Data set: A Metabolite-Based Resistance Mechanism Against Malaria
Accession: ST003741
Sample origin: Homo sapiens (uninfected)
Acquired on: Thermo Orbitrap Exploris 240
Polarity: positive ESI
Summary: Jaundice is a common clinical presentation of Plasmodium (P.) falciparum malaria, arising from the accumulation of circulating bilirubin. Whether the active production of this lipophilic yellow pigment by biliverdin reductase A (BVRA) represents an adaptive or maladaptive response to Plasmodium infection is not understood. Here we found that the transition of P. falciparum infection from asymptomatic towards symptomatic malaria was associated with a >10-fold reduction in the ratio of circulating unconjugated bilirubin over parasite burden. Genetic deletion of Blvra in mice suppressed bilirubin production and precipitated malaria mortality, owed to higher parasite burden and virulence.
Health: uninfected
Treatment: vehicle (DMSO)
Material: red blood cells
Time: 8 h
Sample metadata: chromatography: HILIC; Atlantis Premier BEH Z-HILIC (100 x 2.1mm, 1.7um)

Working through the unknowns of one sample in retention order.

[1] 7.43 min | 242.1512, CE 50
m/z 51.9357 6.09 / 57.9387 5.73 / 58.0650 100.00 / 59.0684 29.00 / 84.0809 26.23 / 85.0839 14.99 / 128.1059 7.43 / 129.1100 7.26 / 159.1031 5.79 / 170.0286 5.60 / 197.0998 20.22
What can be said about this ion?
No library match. Formula: undetermined. The spectrum may be mixed.

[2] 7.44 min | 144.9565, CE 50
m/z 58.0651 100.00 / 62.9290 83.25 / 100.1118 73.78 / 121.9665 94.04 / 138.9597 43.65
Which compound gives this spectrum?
Likely inorganic or metal-containing ion.

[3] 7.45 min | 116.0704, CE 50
m/z 51.9042 3.21 / 70.0651 100.00 C4H8N+ (loss of CH2O2) / 72.0808 8.37 C4H10N+ (loss of CO2) / 116.0706 30.18 C5H10NO2+ (precursor)
Annotation?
Likely formula C5H9NO2 ([M+H]+, ion C5H10NO2+). Likely class: Carboxylic acids and derivatives.
Chance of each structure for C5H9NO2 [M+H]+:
  Proline, O=C(O)C1CCCN1, p=0.37
  something else, p=0.63

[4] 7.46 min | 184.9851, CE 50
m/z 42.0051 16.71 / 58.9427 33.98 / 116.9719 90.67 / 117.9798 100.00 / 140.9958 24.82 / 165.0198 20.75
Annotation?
Likely inorganic or metal-containing ion.

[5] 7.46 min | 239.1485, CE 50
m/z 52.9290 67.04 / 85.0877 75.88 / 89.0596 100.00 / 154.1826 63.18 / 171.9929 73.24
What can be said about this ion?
Best ion formula, uncertain: C10H23O6+. Much of the strong signal is not assigned to this ion.

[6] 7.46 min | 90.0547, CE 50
m/z 44.0494 100.00 C2H6N+ (loss of CH2O2) / 72.0808 41.99 / 90.0549 11.36 C3H8NO2+ (precursor)
Which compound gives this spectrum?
Tentatively Alanine, CC(N)C(=O)O (C3H7NO2, [M+H]+).
Chance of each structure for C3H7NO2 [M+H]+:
  Alanine, CC(N)C(=O)O, p=0.51
  Sarcosine, CNCC(=O)O, p=0.13
  something else, p=0.36

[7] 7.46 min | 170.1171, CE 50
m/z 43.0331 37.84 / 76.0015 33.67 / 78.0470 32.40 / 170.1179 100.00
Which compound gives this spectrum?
Best ion formula, uncertain: C9H16NO2+. This scan alone may not settle the call.

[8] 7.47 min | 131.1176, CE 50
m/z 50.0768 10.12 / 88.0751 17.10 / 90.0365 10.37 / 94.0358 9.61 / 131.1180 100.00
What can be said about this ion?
Likely formula C6H14N2O ([M+H]+, ion C6H15N2O+).

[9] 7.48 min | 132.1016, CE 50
m/z 44.0495 7.18 C2H6N+ (loss of C4H8O2) / 69.0699 9.70 C5H9+ (loss of CH5NO2) / 76.0986 3.43 / 86.0963 100.00 C5H12N+ (loss of CH2O2) / 132.1018 4.75 C6H14NO2+ (precursor)
What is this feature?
Likely Leucine, CC(C)CC(N)C(=O)O or a close isomer (C6H13NO2, [M+H]+).
Chance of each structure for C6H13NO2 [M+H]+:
  Leucine, CC(C)CC(N)C(=O)O, p=0.82
  something else, p=0.18

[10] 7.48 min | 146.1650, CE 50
m/z 58.0653 9.17 C3H8N+ (loss of C4H12N2) / 60.0807 11.98 C3H10N+ (loss of C4H10N2) / 61.0855 4.98 / 72.0807 100.00 C4H10N+ (piece *CCCCN) / 87.0443 8.53 / 112.1123 21.35 / 129.1391 7.88 C7H17N2+ (loss of NH3) / 146.1653 7.54 C7H20N3+ (precursor)
What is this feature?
Likely spermidine, NCCCCNCCCN (C7H19N3, [M+H]+).
Chance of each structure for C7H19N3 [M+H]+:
  spermidine, NCCCCNCCCN, p=0.89
  something else, p=0.11

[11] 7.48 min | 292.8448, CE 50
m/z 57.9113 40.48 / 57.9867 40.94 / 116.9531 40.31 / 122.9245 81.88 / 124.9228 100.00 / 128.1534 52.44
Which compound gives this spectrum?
Likely inorganic or metal-containing ion.

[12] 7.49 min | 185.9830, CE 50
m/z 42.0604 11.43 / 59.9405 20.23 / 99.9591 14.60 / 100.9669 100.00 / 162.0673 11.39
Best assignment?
Likely inorganic or metal-containing ion.

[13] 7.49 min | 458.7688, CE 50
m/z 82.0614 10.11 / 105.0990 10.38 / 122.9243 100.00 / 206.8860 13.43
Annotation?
Likely inorganic or metal-containing ion.

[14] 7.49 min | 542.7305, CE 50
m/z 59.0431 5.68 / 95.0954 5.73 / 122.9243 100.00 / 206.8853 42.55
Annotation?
Likely inorganic or metal-containing ion.

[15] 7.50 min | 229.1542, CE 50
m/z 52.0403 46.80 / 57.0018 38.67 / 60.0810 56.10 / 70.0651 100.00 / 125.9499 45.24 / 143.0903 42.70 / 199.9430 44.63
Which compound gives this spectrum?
Best ion formula, uncertain: C11H21N2O3+.

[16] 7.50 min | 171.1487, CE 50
m/z 46.0651 59.42 C2H8N+ / 72.0445 81.64 C3H6NO+ (loss of C6H13N) / 89.0706 56.74 C3H9N2O+ (loss of C6H10) / 129.0644 100.00 / 171.1498 48.14 C9H19N2O+ (precursor)
Annotation?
Likely formula C9H18N2O ([M+H]+, ion C9H19N2O+).
Chance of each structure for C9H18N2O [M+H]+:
  3-Cyclohexyl-1,1-dimethylurea, CN(C)C(=O)NC1CCCCC1, p=0.24
  something else, p=0.76
